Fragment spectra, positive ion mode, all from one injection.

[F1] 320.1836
pic 60.045 / 22 "C2H6NO+"
pic 74.060 / 7 "C3H8NO+"
pic 86.092 / 10
pic 86.097 / 67 "C5H12N+"
pic 87.056 / 15 "C3H7N2O+"
pic 105.066 / 9 "C3H9N2O2+"
pic 120.066 / 7 "C4H10NO3+"
pic 128.108 / 11 "C7H14NO+"
pic 173.129 / 100 "C8H17N2O2+"
pic 201.125 / 32 "C9H17N2O3+"
ID: Likely formula C13H25N3O6 ([M+H]+, ion C13H26N3O6+). Eluted at 2.3 min.
Candidates for C13H25N3O6 [M+H]+, with the chance of each: Ser-Ile-Thr, CCC(C)C(NC(=O)C(N)CO)C(=O)NC(C(=O)O)C(C)O, p=0.30 | Ser-Leu-Thr, CC(C)CC(NC(=O)C(N)CO)C(=O)NC(C(=O)O)C(C)O, p=0.07 | other, p=0.63

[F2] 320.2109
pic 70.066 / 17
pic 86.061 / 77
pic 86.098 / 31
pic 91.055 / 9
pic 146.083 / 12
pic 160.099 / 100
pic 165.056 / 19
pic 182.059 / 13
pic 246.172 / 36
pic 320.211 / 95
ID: Fragments with one fitting formula: 86.098 C5H12N+, 86.061 C4H8NO+, 70.066 C4H8N+. Often a marker: 86.098 (leucine or isoleucine immonium), 70.066 (proline immonium); isomers are possible. Eluted at 3.6 min.

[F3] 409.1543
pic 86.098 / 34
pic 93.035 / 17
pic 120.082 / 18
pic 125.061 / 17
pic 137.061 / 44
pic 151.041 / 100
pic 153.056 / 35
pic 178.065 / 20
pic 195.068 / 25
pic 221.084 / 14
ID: Candidate ion formulas, none certain: C18H25N4O5S+, score 0.09. Fragments with one fitting formula: 125.061 C7H9O2+, 86.098 C5H12N+. Often a marker: 86.098 (leucine or isoleucine immonium); isomers are possible. Eluted at 3.7 min.

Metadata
Species: Mus musculus
Instrument: Q Exactive
Data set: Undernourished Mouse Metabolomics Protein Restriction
